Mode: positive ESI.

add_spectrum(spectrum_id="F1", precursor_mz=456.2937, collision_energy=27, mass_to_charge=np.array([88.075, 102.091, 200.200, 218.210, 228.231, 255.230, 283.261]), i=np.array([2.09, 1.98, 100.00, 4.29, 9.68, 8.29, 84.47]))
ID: Tentative formulas, best first: C24H42NO7+, score 0.31; C28H42NO2S+, score 0.11. The spectrum may be mixed. It comes off at 433 s.

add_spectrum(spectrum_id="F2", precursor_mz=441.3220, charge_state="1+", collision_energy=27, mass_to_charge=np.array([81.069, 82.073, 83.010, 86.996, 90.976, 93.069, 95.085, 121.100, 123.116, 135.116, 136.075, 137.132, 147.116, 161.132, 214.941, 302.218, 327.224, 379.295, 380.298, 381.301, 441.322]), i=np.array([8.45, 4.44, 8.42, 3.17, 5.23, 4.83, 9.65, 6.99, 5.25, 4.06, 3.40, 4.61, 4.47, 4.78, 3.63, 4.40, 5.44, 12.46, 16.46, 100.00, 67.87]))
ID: By mass alone: 123.116 C9H15+, 121.100 C9H13+, 95.085 C7H11+, 81.069 C6H9+. It comes off at 433 s.

add_spectrum(spectrum_id="F3", precursor_mz=624.4797, charge_state="1+", collision_energy=27, mass_to_charge=np.array([81.069, 93.069, 95.085, 97.101, 105.069, 107.085, 109.101, 119.085, 121.100, 123.116, 125.095, 133.100, 135.116, 137.132, 139.111, 147.116, 149.131, 151.111, 159.115, 161.131, 173.131, 195.136, 223.167, 243.209, 261.219, 277.214, 279.230, 294.904]), i=np.array([67.38, 29.25, 76.56, 20.41, 15.59, 19.58, 44.75, 16.53, 21.55, 32.69, 19.79, 16.46, 16.06, 32.08, 14.56, 22.66, 17.41, 16.86, 15.08, 20.85, 15.04, 20.68, 17.13, 11.57, 14.47, 35.94, 100.00, 15.93]), label=["C6H9+", "C7H9+", "C7H11+", "C7H13+", "C8H9+", "C8H11+", "C8H13+", "C9H11+", "C9H13+", "C9H15+", "C8H13O+", "C10H13+", "C10H15+", "C10H17+", "C9H15O+", "C11H15+", "C11H17+", "C10H15O+", "C12H15+", "C12H17+", "C13H17+", "C12H19O2+", "C14H23O2+", "C18H27+", "C18H29O+", "C18H29O2+", "C18H31O2+", ""])
ID: Best ion formula, uncertain: C36H66NO7+. (p = 0.69). It comes off at 436 s.
Candidates for C36H62O7 [M+NH4]+, with the chance of each: CCCCCC1OC1CC=CCCCCCCCC(=O)OOOC(=O)CCCCCCCC=CCC1OC1CCCCC (in silico): 0.12 | something else: 0.88

add_spectrum(spectrum_id="F4", precursor_mz=794.5285, collision_energy=27, mass_to_charge=np.array([86.096, 124.999, 184.072, 794.523]), i=np.array([3.56, 1.60, 100.00, 2.66]), label=["", "", "C5H15NO4P+", "C44H77NO9P+ precursor"])
ID: Likely the lipid PC 36:6;O (C44H76NO9P, [M+H]+). (p = 0.87). It comes off at 437 s.

add_spectrum(spectrum_id="F5", precursor_mz=818.5266, charge_state="1+", collision_energy=27, mass_to_charge=np.array([86.096, 104.106, 124.999, 146.981, 184.072, 185.076, 186.076, 264.767, 355.413, 357.398, 406.042, 635.460, 759.449, 800.564]), i=np.array([5.00, 1.75, 2.26, 2.39, 100.00, 19.12, 6.41, 1.04, 1.02, 1.07, 1.11, 30.62, 6.98, 1.35]), label=["C5H12N+", "", "", "", "", "", "", "", "", "", "", "", "C41H69NaO9P+ (loss of C3H9N)", ""])
ID: Best ion formula, uncertain: C44H78NNaO9P+. A better scan would help confirm this. (p = 0.81) The spectrum may be mixed. It comes off at 437 s.

add_spectrum(spectrum_id="F6", precursor_mz=381.2947, charge_state="1+", collision_energy=27, mass_to_charge=np.array([81.069, 97.100, 121.025, 204.948, 381.295]), i=np.array([0.96, 0.52, 0.50, 0.51, 100.00]), label=["C6H9+", "C7H13+", "", "", "C21H42NaO4+ precursor"])
ID: Tentatively the lipid MG 18:0 (C21H42O4, [M+Na]+). This ion alone may not settle the call. (p = 0.55). It comes off at 438 s.

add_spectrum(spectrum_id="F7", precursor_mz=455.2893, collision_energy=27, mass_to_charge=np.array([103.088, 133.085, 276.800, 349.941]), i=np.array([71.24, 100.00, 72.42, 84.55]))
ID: Best ion formula, uncertain: C27H44KO3+. This ion alone may not settle the call. It comes off at 438 s.

add_spectrum(spectrum_id="F8", precursor_mz=923.4987, charge_state="1+", collision_energy=27, mass_to_charge=np.array([79.054, 81.069, 83.085, 91.054, 93.069, 95.085, 97.064, 97.100, 105.069, 107.085, 109.101, 119.085, 121.100, 123.116, 133.100, 135.116, 137.131, 147.116, 149.132, 161.131, 163.147, 263.235, 335.256, 337.271, 382.158, 507.267, 540.766, 687.740]), i=np.array([2.44, 8.49, 1.78, 2.21, 4.62, 11.10, 1.16, 1.51, 2.28, 3.50, 5.93, 2.07, 5.25, 3.31, 4.09, 4.10, 1.20, 2.20, 1.88, 2.21, 1.40, 2.09, 96.29, 100.00, 1.25, 1.83, 1.19, 1.17]), label=["", "C6H9+", "", "", "C7H9+", "C7H11+", "", "", "", "", "C8H13+", "", "C9H13+", "", "C10H13+", "C10H15+", "", "", "", "", "", "", "C21H35O3+", "C21H37O3+", "", "", "", ""])
ID: Ion C45H81O15P2+, likely [M+H]+ of C45H80O15P2; structure open. Likely class: Glycerophospholipids. (p = 0.82). It comes off at 438 s.
Candidates for C45H80O15P2 [M+H]+, with the chance of each: CCC=CC=CC=CCCCCCCCCCC(=O)OCC(O)COP(=O)(O)OCC(O)COP(=O)(O)OCC(O)COC(=O)CCCCCCCCC=CC=CCCCCC: 0.30 | something else: 0.70

add_spectrum(spectrum_id="F9", precursor_mz=638.4948, collision_energy=27, mass_to_charge=np.array([81.069, 89.059, 93.069, 95.085, 97.100, 99.080, 107.085, 109.100, 121.100, 125.095, 131.084, 133.100, 135.116, 139.111, 145.100, 147.116, 148.842, 148.852, 149.131, 151.111, 161.131, 163.110, 163.147, 179.142, 203.126, 241.193, 259.204, 277.214]), i=np.array([22.14, 17.30, 14.58, 26.07, 17.25, 14.23, 22.38, 17.31, 12.98, 23.54, 13.78, 16.15, 18.98, 14.97, 12.35, 17.74, 17.36, 11.58, 21.15, 16.89, 23.61, 13.77, 12.11, 12.02, 13.83, 16.06, 23.61, 100.00]), label=["C6H9+", "", "C7H9+", "C7H11+", "C7H13+", "C6H11O+", "C8H11+", "C8H13+", "C9H13+", "C8H13O+", "C10H11+", "C10H13+", "C10H15+", "C9H15O+", "C11H13+", "C11H15+", "", "", "C11H17+", "C10H15O+", "C12H17+", "C11H15O+", "C12H19+", "C12H19O+", "C10H19O4+", "C18H25+", "C18H27O+", "C18H29O2+"])
ID: Ion C37H68NO7+, likely [M+NH4]+ of C37H64O7; structure open. (p = 0.78). It comes off at 439 s.
Candidates for C37H64O7 [M+NH4]+, with the chance of each: CCCCCC1OC1CC=CCCCCCCCC(=O)OCOC(=O)CCCCCCCC1OC1CC1OC1CCCCC (in silico): 0.13 | CCCCCC=CCC1OC1CCCCCCCC(=O)OCOC(=O)CCCCCCCC1OC1CC1OC1CCCCC (in silico): 0.05 | something else: 0.82

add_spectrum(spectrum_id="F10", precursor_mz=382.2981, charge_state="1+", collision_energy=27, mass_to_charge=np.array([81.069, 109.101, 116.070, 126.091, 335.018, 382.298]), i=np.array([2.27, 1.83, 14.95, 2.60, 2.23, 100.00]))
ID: By mass alone: 116.070 C5H10NO2+, 109.101 C8H13+, 81.069 C6H9+. It comes off at 440 s.

add_spectrum(spectrum_id="F11", precursor_mz=739.6011, charge_state="1+", collision_energy=27, mass_to_charge=np.array([311.291, 312.295, 381.295]), i=np.array([1.29, 1.48, 100.00]), label=["", "", "C21H42NaO4+"])
ID: Best ion formula, uncertain: C42H84NaO8+. A better scan would help confirm this. (p = 0.79). It comes off at 440 s.

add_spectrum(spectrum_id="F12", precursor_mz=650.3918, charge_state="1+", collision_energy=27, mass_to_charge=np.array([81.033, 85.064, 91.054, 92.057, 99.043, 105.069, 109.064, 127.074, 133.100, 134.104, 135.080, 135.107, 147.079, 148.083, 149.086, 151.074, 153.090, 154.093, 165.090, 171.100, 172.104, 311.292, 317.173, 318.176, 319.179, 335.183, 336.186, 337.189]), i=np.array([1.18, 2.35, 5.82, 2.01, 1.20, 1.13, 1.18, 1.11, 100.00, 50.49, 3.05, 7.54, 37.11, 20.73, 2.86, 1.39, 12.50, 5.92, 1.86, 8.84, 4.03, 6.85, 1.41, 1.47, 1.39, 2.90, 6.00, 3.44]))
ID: By mass alone: 133.100 C10H13+, 91.054 C7H7+. It comes off at 441 s.

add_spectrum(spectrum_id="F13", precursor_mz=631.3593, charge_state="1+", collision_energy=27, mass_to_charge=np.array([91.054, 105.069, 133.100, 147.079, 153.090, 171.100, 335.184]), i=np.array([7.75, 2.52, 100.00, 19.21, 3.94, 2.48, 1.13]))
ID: By mass alone: 133.100 C10H13+, 91.054 C7H7+. Tentative formulas, best first: C32H56O10P+, score 0.38. It comes off at 441 s.

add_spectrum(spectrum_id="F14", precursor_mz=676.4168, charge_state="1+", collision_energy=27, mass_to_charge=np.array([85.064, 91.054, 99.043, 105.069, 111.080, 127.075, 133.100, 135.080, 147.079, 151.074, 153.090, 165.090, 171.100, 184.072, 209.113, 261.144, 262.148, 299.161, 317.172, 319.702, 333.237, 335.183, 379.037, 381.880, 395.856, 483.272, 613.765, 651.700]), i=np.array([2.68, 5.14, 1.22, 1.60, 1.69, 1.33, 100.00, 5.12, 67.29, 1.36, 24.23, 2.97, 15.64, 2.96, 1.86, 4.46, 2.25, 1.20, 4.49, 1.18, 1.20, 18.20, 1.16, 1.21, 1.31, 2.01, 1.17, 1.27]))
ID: By mass alone: 133.100 C10H13+, 91.054 C7H7+. Tentative formulas, best first: C32H64NNaO10P+, score 0.09. It comes off at 442 s.

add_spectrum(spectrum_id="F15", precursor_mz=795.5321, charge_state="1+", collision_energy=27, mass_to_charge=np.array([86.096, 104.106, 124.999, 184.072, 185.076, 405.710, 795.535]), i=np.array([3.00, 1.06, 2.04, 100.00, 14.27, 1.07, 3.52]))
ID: Tentatively the lipid PC 36:6;O (C44H76NO9P, [M+H]+). The selected precursor is its M+1 isotope peak. (p = 0.61). It comes off at 442 s.

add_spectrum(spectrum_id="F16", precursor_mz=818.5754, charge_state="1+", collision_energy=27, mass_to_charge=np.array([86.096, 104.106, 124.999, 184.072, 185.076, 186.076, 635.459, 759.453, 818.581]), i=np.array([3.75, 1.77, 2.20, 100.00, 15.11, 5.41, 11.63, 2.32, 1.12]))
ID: Best ion formula, uncertain: C44H83NO10P+. The selected precursor is its M+2 isotope peak. (p = 0.55). It comes off at 445 s.

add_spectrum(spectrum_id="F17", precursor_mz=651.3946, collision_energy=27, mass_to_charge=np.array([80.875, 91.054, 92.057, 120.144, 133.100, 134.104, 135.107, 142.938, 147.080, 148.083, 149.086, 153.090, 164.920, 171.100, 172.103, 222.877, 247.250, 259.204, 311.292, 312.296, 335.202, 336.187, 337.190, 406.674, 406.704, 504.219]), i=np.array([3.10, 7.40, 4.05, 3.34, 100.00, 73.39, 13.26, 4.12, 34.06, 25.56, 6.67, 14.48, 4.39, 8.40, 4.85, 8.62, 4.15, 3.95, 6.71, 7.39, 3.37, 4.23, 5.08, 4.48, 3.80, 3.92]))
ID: By mass alone: 133.100 C10H13+, 91.054 C7H7+. It comes off at 446 s.

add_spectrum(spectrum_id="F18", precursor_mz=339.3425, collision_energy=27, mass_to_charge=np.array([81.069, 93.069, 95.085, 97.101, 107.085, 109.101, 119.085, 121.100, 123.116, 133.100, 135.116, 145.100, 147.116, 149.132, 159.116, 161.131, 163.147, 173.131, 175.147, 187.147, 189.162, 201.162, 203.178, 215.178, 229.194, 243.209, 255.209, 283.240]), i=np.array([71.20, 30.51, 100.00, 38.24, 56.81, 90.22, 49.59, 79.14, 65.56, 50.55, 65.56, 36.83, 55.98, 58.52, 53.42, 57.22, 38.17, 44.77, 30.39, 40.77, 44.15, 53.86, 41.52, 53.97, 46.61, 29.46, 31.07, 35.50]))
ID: By mass alone: 135.116 C10H15+, 133.100 C10H13+, 123.116 C9H15+, 121.100 C9H13+, 119.085 C9H11+, 109.101 C8H13+, 107.085 C8H11+, 97.101 C7H13+, 95.085 C7H11+, 93.069 C7H9+, 81.069 C6H9+. The spectrum may be mixed. It comes off at 446 s.

add_spectrum(spectrum_id="F19", precursor_mz=648.3851, charge_state="1+", collision_energy=27, mass_to_charge=np.array([85.064, 91.054, 105.069, 109.064, 111.080, 133.100, 135.080, 147.080, 151.074, 153.090, 165.090, 171.100, 227.199, 317.172, 335.183]), i=np.array([1.50, 5.51, 1.34, 1.01, 1.07, 100.00, 2.74, 38.01, 1.21, 13.60, 1.97, 9.31, 1.24, 2.75, 10.40]), label=["", "C7H7+", "", "", "", "C10H13+", "", "C10H11O+", "", "C9H13O2+", "", "C9H15O3+", "", "", "C19H27O5+"])
ID: Best ion formula, uncertain: C39H54NO7+. (p = 0.55). It comes off at 447 s.

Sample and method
Organism or sample type: Helicoverpa armigera
MS platform: Thermo Fusion Tribrid Orbitrap
Study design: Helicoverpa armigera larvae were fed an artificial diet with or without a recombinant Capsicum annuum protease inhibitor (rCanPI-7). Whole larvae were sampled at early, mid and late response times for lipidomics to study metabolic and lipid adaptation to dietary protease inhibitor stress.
Medium: artificial diet
Time: late response (48 h)
Method: positive mode
Material: whole larvae
Treatment: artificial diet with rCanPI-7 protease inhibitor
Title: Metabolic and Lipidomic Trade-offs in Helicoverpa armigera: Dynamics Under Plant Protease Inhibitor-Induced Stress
